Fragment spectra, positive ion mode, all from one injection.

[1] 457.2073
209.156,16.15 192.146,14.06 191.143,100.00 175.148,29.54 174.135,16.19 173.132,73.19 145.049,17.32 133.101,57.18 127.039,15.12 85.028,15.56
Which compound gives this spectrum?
Fragments: 191.143 C13H19O+, 173.132 C13H17+, 133.101 C10H13+. Ion formula probably C22H33O10+. Estimated probability 0.81. RT 2.8 min.

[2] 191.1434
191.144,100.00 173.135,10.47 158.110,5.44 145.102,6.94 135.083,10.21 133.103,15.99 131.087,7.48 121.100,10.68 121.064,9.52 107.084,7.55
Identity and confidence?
Peaks explained: 145.102 C11H13+, 131.087 C10H11+, 121.100 C9H13+. Ion formula probably C13H19O+. RT 2.6 min.

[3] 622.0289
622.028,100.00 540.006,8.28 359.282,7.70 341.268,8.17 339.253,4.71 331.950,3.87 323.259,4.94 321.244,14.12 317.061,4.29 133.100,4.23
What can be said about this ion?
Unknown. RT 2.8 min.

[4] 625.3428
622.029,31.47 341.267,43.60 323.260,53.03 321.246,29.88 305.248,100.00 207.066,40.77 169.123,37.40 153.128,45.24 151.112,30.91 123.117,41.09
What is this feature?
By mass alone: 169.123 C10H17O2+, 151.112 C10H15O+, 123.117 C9H15+. RT 2.8 min.

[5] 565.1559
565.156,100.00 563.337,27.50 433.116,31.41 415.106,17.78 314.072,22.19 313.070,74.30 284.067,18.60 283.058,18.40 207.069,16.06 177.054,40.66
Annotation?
Peaks explained: 313.070 C17H13O6+, 177.054 C10H9O3+. C26H29O14+; most likely C26H28O14 as [M+H]+. No structure assigned. RT 2.9 min.

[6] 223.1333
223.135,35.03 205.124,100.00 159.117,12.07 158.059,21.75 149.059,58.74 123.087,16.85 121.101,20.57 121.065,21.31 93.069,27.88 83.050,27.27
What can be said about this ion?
Fragments: 121.065 C8H9O+, 83.050 C5H7O+. Composition C13H19O3+; not identified further. RT 2.9 min.

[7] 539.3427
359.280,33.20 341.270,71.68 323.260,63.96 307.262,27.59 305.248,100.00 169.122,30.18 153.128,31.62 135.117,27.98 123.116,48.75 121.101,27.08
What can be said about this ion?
Neutral losses: C6H12O6 to 359.280. By mass alone: 135.117 C10H15+, 123.116 C9H15+, 121.101 C9H13+. RT 2.6 min.

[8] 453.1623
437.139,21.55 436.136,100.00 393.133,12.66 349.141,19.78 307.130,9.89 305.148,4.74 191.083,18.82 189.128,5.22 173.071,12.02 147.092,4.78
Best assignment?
Tentative formulas, best first: C22H26N2NaO7+, score 0.26. Neutral losses: NH3 to 436.136. RT 2.9 min.

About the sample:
Sample origin: Citrus sinensis
Instrument: maXis 4G
Preparation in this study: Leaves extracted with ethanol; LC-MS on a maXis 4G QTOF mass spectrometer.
Method: maXis 4G LC-MS
Material: leaf
Extract: ethanol
Dataset: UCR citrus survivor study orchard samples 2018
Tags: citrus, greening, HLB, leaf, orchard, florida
